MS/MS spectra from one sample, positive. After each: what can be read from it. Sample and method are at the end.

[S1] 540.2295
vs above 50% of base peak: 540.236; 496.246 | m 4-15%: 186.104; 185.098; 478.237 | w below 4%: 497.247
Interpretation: No annotation. Observed at 4.3 min.

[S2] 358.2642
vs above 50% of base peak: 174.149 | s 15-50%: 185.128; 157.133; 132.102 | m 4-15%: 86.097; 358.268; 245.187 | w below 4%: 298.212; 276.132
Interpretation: Fragments with one fitting formula: 86.097 C5H12N+. Observed at 4.3 min.

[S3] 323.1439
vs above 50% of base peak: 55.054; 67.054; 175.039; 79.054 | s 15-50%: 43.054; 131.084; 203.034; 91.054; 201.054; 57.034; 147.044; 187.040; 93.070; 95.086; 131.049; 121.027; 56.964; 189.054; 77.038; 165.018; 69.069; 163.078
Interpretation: Fragments with one fitting formula: 95.086 C7H11+, 93.070 C7H9+, 91.054 C7H7+, 79.054 C6H7+, 77.038 C6H5+, 69.069 C5H9+, 67.054 C5H7+, 57.034 C3H5O+, 55.054 C4H7+, 43.054 C3H7+. Observed at 4.3 min.

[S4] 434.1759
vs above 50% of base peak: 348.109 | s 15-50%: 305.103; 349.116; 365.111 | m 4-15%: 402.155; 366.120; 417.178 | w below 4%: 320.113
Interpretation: Ranked ion formulas (unconfirmed): C17H28N3O10+ 0.19; C18H32N3O5S2+ 0.08. Observed at 4.3 min.

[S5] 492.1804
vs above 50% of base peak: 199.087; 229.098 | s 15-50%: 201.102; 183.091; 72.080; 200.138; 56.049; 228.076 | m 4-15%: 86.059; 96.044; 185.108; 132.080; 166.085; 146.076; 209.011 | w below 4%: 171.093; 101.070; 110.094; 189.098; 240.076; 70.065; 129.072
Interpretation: Fragments with one fitting formula: 132.080 C9H10N+, 72.080 C4H10N+, 56.049 C3H6N+. Observed at 4.3 min.

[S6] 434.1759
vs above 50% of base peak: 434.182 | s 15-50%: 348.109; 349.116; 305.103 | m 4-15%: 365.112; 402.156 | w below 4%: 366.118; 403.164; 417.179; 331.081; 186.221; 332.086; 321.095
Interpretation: Ranked ion formulas (unconfirmed): C17H28N3O10+ 0.15. Observed at 4.3 min.

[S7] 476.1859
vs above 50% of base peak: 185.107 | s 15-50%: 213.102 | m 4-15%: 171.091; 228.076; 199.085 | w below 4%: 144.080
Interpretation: Fragments with one fitting formula: 171.091 C11H11N2+. Ranked ion formulas (unconfirmed): C19H30N3O11+ 0.28. Observed at 4.3 min.

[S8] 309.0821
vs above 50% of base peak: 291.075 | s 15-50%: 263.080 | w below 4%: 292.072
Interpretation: Ranked ion formulas (unconfirmed): C15H12F3N2O2+ 0.16. Observed at 4.3 min.

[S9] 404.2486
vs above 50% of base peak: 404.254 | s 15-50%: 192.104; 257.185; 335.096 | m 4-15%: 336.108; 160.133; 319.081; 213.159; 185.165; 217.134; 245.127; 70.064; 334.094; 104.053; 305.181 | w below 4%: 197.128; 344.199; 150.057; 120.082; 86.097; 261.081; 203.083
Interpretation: Fragments with one fitting formula: 120.082 C8H10N+, 86.097 C5H12N+, 70.064 C4H8N+. Observed at 4.4 min.

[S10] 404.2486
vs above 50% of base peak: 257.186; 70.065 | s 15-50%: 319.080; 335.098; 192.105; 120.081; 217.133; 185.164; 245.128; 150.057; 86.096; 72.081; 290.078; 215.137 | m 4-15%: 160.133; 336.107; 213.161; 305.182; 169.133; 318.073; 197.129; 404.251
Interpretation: Fragments with one fitting formula: 120.081 C8H10N+, 86.096 C5H12N+, 72.081 C4H10N+, 70.065 C4H8N+. Observed at 4.4 min.

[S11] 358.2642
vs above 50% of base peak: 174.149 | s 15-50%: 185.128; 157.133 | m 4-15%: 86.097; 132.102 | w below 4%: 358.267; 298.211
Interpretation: Fragments with one fitting formula: 132.102 C6H14NO2+, 86.097 C5H12N+. Observed at 4.4 min.

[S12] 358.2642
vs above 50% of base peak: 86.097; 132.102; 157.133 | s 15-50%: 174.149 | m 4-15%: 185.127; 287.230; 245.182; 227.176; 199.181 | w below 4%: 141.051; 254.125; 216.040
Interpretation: Fragments with one fitting formula: 86.097 C5H12N+. Observed at 4.4 min.

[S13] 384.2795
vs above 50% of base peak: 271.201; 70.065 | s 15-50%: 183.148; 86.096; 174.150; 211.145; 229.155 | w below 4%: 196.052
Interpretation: Fragments with one fitting formula: 174.150 C9H20NO2+, 86.096 C5H12N+, 70.065 C4H8N+. Observed at 4.4 min.

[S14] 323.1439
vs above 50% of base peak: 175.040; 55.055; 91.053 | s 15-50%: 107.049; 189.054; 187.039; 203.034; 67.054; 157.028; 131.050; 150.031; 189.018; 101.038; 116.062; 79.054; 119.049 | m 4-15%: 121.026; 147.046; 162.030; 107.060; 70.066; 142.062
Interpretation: Fragments with one fitting formula: 101.038 C8H5+, 91.053 C7H7+, 79.054 C6H7+, 70.066 C4H8N+, 67.054 C5H7+, 55.055 C4H7+. Observed at 4.4 min.

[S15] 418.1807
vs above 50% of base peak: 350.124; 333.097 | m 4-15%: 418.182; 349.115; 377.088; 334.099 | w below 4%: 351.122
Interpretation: Ranked ion formulas (unconfirmed): C17H28N3O9+ 0.45; C18H32N3O4S2+ 0.12. Observed at 4.5 min.

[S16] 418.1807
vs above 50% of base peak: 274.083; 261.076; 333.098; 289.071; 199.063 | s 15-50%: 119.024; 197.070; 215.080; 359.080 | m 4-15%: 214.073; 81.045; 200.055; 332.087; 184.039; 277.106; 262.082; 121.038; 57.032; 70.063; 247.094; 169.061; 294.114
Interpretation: Fragments with one fitting formula: 81.045 C4H5N2+. Ranked ion formulas (unconfirmed): C17H28N3O9+ 0.13. Observed at 4.5 min.

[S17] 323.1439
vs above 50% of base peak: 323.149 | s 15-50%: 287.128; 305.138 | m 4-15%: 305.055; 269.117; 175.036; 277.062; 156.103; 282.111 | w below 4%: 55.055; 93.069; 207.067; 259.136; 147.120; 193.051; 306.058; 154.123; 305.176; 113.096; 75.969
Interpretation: Fragments with one fitting formula: 156.103 C8H14NO2+, 113.096 C7H13O+, 93.069 C7H9+, 55.055 C4H7+. Observed at 4.5 min.

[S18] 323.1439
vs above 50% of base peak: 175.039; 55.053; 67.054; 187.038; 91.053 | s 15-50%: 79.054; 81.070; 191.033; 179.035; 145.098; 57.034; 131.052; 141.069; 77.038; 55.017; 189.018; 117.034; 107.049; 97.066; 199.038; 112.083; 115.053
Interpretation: Fragments with one fitting formula: 141.069 C11H9+, 81.070 C6H9+, 79.054 C6H7+, 77.038 C6H5+, 67.054 C5H7+, 57.034 C3H5O+, 55.053 C4H7+, 55.017 C3H3O+. Observed at 4.5 min.

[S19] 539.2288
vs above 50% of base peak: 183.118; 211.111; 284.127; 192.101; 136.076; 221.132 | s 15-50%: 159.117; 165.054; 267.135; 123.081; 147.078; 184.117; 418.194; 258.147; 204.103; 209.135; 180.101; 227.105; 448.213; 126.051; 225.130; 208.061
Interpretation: Fragments with one fitting formula: 159.117 C12H15+, 123.081 C8H11O+. Observed at 4.5 min.

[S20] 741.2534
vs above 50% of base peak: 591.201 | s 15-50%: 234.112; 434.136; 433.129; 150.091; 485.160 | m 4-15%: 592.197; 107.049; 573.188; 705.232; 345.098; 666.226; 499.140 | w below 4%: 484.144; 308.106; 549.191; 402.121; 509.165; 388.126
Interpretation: Ranked ion formulas (unconfirmed): C29H45N2O20+ 0.20. Observed at 4.5 min.

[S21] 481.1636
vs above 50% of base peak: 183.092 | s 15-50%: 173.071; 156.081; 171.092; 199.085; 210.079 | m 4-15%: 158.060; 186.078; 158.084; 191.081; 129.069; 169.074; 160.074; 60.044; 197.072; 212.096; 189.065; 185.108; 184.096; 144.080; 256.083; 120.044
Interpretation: Fragments with one fitting formula: 156.081 C11H10N+, 129.069 C10H9+, 60.044 C2H6NO+. Observed at 4.5 min.

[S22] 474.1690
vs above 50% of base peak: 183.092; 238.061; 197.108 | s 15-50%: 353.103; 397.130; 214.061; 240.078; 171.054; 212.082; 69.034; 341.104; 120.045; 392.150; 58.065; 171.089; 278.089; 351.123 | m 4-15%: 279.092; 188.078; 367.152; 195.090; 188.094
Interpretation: Fragments with one fitting formula: 69.034 C4H5O+, 58.065 C3H8N+. Observed at 4.5 min.

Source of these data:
Organism or sample type: Penicillium atrosanguineum
MS platform: 6545 Q-TOF LC/MS
Preparation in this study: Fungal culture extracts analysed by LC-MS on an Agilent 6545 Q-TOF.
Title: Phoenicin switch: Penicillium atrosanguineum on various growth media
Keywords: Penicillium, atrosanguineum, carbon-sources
